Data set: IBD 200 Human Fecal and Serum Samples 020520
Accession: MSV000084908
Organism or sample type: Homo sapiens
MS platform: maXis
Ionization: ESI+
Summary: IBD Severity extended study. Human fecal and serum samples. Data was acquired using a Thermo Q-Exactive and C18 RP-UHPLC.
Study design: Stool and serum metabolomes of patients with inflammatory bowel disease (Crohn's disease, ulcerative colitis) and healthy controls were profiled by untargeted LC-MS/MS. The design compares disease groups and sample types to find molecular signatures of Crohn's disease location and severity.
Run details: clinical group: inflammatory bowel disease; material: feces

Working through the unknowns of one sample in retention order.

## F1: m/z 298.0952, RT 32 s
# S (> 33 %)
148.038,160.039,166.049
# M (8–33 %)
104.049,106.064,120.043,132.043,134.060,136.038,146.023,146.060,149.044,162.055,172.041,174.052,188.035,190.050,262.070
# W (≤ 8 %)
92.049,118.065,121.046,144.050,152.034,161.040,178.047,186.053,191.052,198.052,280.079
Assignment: Probably not a sample metabolite as such: calcium adduct ion, CaC12H20NO5+. (p = 0.56)

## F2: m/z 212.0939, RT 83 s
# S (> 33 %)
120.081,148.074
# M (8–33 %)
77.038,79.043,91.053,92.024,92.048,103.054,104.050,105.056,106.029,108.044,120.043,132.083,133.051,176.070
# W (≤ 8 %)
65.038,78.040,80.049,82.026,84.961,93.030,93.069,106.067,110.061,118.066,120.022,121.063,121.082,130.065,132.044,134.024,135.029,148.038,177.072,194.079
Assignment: Tentative composition C10H14NO4+. A better scan would help confirm this. (p = 0.57).
Fragment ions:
65.038 C5H5+
77.038 C6H5+
80.049 C5H6N+
91.053 C7H7+
92.048 C6H6N+
93.069 C7H9+
103.054 C8H7+
104.050 C7H6N+
105.056 C4H9O3+
106.029 C6H4NO+
108.044 C6H6NO+
118.066 C8H8N+ loss of C2H6O4
120.043 C7H6NO+ loss of C3H8O3
120.081 C8H10N+ loss of C2H4O4
121.063 C8H9O+ loss of C2H5NO3
130.065 C9H8N+ loss of CH6O4
132.044 C8H6NO+ loss of C2H8O3
133.051 C5H9O4+ loss of C5H5N
134.024 C7H4NO2+ loss of C3H10O2
148.038 C8H6NO2+ loss of C2H8O2
148.074 C9H10NO+ loss of CH2O2 + H2O
176.070 C10H10NO2+ loss of 2 H2O

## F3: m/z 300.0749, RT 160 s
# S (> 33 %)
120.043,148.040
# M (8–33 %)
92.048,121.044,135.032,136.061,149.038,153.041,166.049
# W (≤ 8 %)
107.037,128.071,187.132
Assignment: Tentative composition C12H14NO8+. A better scan would help confirm this. (p = 0.65).
Fragment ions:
92.048 C6H6N+
120.043 C7H6NO+
128.071 C6H10NO2+
136.061 C4H10NO4+
148.040 C8H6NO2+
153.041 C4H9O6+
166.049 C8H8NO3+

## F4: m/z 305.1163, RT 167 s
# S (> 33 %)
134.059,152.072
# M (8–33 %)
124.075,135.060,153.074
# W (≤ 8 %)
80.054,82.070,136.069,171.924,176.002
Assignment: Tentative composition C15H17N2O5+. A better scan would help confirm this. (p = 0.62).
Fragment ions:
124.075 C7H10NO+
134.059 C8H8NO+
152.072 C8H10NO2+

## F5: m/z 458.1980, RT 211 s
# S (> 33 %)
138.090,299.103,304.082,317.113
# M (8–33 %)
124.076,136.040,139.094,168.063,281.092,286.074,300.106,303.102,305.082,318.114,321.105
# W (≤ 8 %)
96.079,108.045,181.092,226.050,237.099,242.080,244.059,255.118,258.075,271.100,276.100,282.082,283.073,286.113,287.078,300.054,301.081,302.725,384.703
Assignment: Tentative composition C23H28N3O7+. (p = 0.82).
Fragment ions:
124.076 C7H10NO+
136.040 C7H6NO2+
138.090 C8H12NO+
226.050 C13H8NO3+
281.092 C16H13N2O3+
301.081 C15H13N2O5+
303.102 C20H15O3+
304.082 C15H14NO6+
317.113 C16H17N2O5+
321.105 C15H17N2O6+

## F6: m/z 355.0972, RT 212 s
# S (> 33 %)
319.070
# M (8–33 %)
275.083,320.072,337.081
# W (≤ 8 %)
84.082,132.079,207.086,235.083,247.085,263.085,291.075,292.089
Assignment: Tentative composition C18H15N2O6+. (p = 0.65).
Fragment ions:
247.085 C16H11N2O+
275.083 C17H11N2O2+ loss of CH4O4
319.070 C18H11N2O4+ loss of 2 H2O
337.081 C18H13N2O5+ loss of H2O

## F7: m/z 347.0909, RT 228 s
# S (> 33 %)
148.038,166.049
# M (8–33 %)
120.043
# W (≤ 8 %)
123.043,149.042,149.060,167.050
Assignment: Likely formula C16H14N2O7 ([M+H]+, ion C16H15N2O7+). A better scan would help confirm this. (p = 0.71).
Fragment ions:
120.043 C7H6NO+
123.043 C7H7O2+
148.038 C8H6NO2+
166.049 C8H8NO3+

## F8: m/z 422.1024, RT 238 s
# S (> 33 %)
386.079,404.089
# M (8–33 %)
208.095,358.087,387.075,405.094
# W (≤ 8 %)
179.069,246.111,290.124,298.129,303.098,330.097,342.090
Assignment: Tentative composition C21H16N3O7+. (p = 0.66).
Fragment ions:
342.090 C20H12N3O3+ loss of CH4O4
386.079 C21H12N3O5+ loss of 2 H2O
404.089 C21H14N3O6+ loss of H2O
